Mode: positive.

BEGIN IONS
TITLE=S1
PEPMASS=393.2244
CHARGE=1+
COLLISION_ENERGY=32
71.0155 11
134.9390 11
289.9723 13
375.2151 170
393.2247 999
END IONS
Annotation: Ion formula probably C20H34NaO6+. Confidence 0.88. RT = 9.1 min.
Chance of each structure for C20H34O6 [M+Na]+: 29% Kalmanol, CC1(O)CC2(O)CC(O)C3(O)C(CC(O)C3(C)C)C(C)(O)C3CCC1C32 | 16% grayanotoxin III, CC1(O)CC23CC(O)C4(O)C(CC(O)C4(C)C)C(C)(O)C2CCC1C3O | 55% other

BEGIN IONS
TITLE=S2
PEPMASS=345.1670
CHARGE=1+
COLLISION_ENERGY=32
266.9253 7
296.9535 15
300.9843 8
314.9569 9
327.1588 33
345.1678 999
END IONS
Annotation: Ion formula probably C18H26NaO5+. RT = 9.1 min

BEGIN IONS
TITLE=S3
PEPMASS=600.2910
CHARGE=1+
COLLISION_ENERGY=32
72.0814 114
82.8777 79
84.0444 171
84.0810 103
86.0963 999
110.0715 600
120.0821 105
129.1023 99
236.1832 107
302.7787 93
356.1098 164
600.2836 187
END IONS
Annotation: Fragments with one fitting formula: 110.0715 C5H8N3+, 86.0963 C5H12N+, 84.0444 C4H6NO+. The spectrum may be mixed. RT = 9.1 min

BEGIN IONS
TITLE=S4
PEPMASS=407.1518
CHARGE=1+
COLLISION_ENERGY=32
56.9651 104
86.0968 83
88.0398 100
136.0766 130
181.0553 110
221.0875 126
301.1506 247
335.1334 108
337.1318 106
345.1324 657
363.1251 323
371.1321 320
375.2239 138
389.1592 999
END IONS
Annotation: Neutral losses: 2 H2O to 371.1321. Fragments with one fitting formula: 88.0398 C3H6NO2+, 86.0968 C5H12N+. RT = 9.1 min

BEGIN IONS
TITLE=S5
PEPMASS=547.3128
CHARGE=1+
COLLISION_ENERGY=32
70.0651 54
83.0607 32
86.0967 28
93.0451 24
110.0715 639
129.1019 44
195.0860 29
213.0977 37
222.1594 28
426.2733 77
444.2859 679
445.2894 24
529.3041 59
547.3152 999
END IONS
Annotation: Composition C28H43N4O7+; not identified further. Class: Carboxylic acids and derivatives. A better scan would help confirm this. Confidence 0.97. RT = 9.1 min

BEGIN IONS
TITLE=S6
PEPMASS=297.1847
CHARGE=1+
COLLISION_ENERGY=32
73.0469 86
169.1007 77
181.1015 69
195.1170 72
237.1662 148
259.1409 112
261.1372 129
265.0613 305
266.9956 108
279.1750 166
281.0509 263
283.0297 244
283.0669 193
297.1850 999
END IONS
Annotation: Assigned ions: 279.1750 C20H23O+, 195.1170 C15H15+, 169.1007 C13H13+. Ion formula probably C20H25O2+. The spectrum may be mixed. RT = 9.1 min

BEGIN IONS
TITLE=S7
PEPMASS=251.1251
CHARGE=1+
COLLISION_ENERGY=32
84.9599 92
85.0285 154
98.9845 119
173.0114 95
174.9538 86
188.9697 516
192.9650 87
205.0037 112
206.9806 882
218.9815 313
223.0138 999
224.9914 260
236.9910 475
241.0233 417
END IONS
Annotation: Fragments with one fitting formula: 85.0285 C4H5O2+. The spectrum may be mixed. RT = 9.1 min

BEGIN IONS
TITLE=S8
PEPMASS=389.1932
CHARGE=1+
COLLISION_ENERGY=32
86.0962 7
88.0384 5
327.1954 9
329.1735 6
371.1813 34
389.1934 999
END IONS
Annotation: Neutral losses: C2H4O2 to 329.1735. Fragments with one fitting formula: 86.0962 C5H12N+. RT = 9.1 min

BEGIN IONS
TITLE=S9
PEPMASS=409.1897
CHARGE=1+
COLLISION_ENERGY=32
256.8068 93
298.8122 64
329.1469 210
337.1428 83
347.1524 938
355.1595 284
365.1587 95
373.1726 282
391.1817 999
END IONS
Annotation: Likely metal adduct ion. Confidence 0.63. The spectrum may be mixed. RT = 9.1 min

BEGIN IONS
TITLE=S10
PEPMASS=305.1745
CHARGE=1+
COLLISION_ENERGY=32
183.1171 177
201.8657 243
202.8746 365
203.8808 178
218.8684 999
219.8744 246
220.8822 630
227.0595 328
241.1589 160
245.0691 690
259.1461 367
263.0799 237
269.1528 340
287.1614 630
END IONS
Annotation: Composition C18H25O4+; not identified further. A better scan would help confirm this. Some main peaks are unassigned, so the spectrum may be mixed. RT = 9.1 min

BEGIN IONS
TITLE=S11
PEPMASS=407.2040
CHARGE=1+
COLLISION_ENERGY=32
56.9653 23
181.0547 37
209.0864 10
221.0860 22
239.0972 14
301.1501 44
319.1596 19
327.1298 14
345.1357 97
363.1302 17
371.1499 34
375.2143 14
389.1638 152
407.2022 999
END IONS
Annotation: Ion formula probably C20H32NaO7+. This ion alone may not settle the call. RT = 9.1 min

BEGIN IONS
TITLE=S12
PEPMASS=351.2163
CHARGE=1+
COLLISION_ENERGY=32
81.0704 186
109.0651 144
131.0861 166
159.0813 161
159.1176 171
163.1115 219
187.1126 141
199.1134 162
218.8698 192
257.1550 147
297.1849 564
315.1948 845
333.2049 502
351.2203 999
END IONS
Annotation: Neutral losses: H2O to 333.2049, 2 H2O to 315.1948, 3 H2O to 297.1849. Fragments with one fitting formula: 159.1176 C12H15+, 131.0861 C10H11+, 81.0704 C6H9+. RT = 9.1 min

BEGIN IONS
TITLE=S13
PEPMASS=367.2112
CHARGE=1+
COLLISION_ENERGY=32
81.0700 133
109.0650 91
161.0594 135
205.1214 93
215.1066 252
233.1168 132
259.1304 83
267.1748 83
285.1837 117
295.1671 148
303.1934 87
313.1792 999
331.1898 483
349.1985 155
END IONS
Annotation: Fragment formulas: 331.1898 C20H27O4+, 313.1792 C20H25O3+, 161.0594 C10H9O2+, 81.0700 C6H9+. Ion C20H31O6+, likely [M+H]+ of C20H30O6; structure open. Confidence 0.74. RT = 9.1 min

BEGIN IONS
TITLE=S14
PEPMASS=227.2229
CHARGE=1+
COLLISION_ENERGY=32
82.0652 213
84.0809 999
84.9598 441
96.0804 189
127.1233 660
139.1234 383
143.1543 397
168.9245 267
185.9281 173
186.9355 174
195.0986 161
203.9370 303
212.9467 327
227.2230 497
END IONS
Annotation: Fragment formulas: 143.1543 C8H19N2+, 139.1234 C8H15N2+, 127.1233 C7H15N2+, 84.0809 C5H10N+. Ion formula probably C12H27N4+. Confidence 0.66. The spectrum may be mixed. RT = 9.1 min.
Chance of each structure for C12H26N4 [M+H]+: 24% 1,5,9,13-tetrazacyclohexadec-13-ene, C1=NCCCNCCCNCCCNCC1 | 10% 1,5,8,12-tetrazabicyclo[10.2.2]hexadecane, C1CNCCNCCCN2CCN(C1)CC2 | 6% 1,4,8,11-tetrazabicyclo[6.6.2]hexadecane, C1CNCCN2CCCNCCN(C1)CC2 | 60% other

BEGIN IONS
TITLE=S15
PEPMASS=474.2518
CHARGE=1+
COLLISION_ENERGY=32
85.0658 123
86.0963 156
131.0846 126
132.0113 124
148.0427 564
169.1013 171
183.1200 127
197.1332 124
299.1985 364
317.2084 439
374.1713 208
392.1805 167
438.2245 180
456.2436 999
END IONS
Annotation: Composition C23H40NO7S+; not identified further. A better scan would help confirm this. RT = 9.1 min

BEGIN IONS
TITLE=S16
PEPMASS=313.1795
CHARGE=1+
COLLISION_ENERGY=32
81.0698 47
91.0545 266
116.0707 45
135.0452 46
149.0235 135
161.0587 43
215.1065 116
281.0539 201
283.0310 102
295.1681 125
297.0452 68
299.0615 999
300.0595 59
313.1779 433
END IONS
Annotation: Fragments with one fitting formula: 91.0545 C7H7+. The spectrum may be mixed. RT = 9.1 min

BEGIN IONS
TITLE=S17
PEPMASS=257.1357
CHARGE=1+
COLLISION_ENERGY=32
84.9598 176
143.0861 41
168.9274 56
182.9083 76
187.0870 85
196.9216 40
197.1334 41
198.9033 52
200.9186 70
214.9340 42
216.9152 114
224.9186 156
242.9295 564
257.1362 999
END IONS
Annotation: Likely inorganic or metal-containing ion. Confidence 0.80. The spectrum may be mixed. RT = 9.2 min

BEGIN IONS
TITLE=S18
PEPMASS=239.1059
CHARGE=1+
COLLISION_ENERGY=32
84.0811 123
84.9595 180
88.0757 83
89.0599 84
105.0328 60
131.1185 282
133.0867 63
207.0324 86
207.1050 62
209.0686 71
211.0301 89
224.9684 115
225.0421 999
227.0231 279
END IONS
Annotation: Fragment formulas: 131.1185 C6H15N2O+, 89.0599 C4H9O2+, 88.0757 C4H10NO+, 84.0811 C5H10N+. Ion formula probably C8H19N2O4S+. The spectrum may be mixed. RT = 9.2 min

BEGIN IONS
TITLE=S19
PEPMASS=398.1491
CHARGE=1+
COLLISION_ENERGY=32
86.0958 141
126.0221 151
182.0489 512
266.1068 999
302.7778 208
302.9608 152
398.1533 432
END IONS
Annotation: Peaks explained: 126.0221 C2H8NO3S+, 86.0958 C5H12N+. Ion C16H24N5O5S+, likely [M+H]+ of C16H23N5O5S; structure open. Confidence 0.72. RT = 9.2 min.
Chance of each structure for C16H23N5O5S [M+H]+: 28% 2-Methylthioribosyl-trans-zeatin, CSc1nc(NCC=C(C)CO)c2ncn(C3OC(CO)C(O)C3O)c2n1 | 13% CSc1nc(NC(O)C=C(C)C)c2ncn(C3OC(CO)C(O)C3O)c2n1 | 9% CSc1nc(NC=CCCCO)c2ncn(C3OC(CO)C(O)C3O)c2n1 | 4% C=C(C)CC(O)Nc1nc(SC)nc2c1ncn2C1OC(CO)C(O)C1O | 4% C=C(C)CC(O)N(SC)c1ncnc2c1ncn2C1OC(CO)C(O)C1O | 42% other

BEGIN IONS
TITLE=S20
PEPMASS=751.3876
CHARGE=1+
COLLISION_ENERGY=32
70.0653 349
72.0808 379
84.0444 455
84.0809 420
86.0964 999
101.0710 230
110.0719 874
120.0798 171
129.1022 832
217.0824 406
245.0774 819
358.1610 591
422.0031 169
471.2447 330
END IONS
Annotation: Ion C35H55N6O12+, likely [M+H]+ of C35H54N6O12; structure open. A better scan would help confirm this. Confidence 0.84. RT = 9.2 min

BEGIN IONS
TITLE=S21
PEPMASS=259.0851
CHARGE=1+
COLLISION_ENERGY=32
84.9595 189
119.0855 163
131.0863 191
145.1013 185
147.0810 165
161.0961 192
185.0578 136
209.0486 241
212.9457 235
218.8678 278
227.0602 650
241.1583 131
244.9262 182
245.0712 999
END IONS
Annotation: Likely metal adduct ion. A better scan would help confirm this. Confidence 0.87. The spectrum may be mixed. RT = 9.2 min

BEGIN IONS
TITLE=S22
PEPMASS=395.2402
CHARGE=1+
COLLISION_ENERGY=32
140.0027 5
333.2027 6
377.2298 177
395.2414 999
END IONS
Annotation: Ion formula probably C20H36NaO6+. Confidence 0.89. RT = 9.2 min

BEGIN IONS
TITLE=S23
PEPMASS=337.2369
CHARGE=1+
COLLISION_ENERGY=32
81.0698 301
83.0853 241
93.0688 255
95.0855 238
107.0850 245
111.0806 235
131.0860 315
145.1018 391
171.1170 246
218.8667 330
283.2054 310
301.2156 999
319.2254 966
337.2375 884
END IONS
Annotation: Neutral losses: H2O to 319.2254, 2 H2O to 301.2156, 3 H2O to 283.2054. Fragments with one fitting formula: 145.1018 C11H13+, 131.0860 C10H11+, 81.0698 C6H9+. RT = 9.2 min

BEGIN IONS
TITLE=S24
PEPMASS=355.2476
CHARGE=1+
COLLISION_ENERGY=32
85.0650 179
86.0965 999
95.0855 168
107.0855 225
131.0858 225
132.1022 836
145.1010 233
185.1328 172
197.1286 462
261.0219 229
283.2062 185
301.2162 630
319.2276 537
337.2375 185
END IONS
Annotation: Neutral losses: H2O to 337.2375, 2 H2O to 319.2276, 3 H2O to 301.2162. Fragments with one fitting formula: 145.1010 C11H13+, 132.1022 C6H14NO2+, 86.0965 C5H12N+. RT = 9.2 min

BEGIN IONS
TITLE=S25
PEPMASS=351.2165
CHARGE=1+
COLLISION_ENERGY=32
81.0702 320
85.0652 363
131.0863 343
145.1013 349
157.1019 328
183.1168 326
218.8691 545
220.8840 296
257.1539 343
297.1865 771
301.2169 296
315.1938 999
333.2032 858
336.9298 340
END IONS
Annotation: Fragment formulas: 257.1539 C17H21O2+, 145.1013 C11H13+, 131.0863 C10H11+, 85.0652 C5H9O+. Ion C20H31O5+, likely [M+H]+ of C20H30O5; structure open. RT = 9.2 min

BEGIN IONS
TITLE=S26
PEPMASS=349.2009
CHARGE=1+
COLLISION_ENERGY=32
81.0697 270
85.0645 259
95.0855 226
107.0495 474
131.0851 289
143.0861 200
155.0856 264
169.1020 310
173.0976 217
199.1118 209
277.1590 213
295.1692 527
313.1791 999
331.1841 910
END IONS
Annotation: Fragments: 313.1791 C20H25O3+, 295.1692 C20H23O2+, 107.0495 C7H7O+. Ion C20H29O5+, likely [M+H]+ of C20H28O5; structure open. Confidence 0.75. RT = 9.2 min

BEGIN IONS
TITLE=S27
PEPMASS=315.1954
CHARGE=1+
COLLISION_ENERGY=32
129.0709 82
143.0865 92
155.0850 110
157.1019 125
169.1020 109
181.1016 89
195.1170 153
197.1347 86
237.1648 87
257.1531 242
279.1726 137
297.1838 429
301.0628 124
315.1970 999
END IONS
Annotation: Main product ions: 257.1531 C17H21O2+, 195.1170 C15H15+, 157.1019 C12H13+, 155.0850 C12H11+. Composition C20H27O3+; not identified further. Confidence 1.00. RT = 9.2 min

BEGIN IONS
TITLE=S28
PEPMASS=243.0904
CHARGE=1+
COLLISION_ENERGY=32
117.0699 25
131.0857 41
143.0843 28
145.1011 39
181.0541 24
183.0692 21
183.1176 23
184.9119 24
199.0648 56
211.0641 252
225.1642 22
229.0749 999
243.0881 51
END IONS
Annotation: Likely metal adduct ion. Confidence 0.89. RT = 9.2 min

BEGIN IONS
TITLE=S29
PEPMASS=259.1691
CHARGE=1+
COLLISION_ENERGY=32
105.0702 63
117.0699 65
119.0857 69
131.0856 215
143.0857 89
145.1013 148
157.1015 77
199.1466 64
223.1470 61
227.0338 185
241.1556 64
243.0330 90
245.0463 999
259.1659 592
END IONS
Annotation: Fragments with one fitting formula: 145.1013 C11H13+, 143.0857 C11H11+, 131.0856 C10H11+. The spectrum may be mixed. RT = 9.2 min

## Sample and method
Sample origin: Homo sapiens
Mass spectrometer: Thermo Q Exactive HF-X Orbitrap
Birth outcome: Live birth
Clinical group: low semen quality
Material: seminal plasma
Sample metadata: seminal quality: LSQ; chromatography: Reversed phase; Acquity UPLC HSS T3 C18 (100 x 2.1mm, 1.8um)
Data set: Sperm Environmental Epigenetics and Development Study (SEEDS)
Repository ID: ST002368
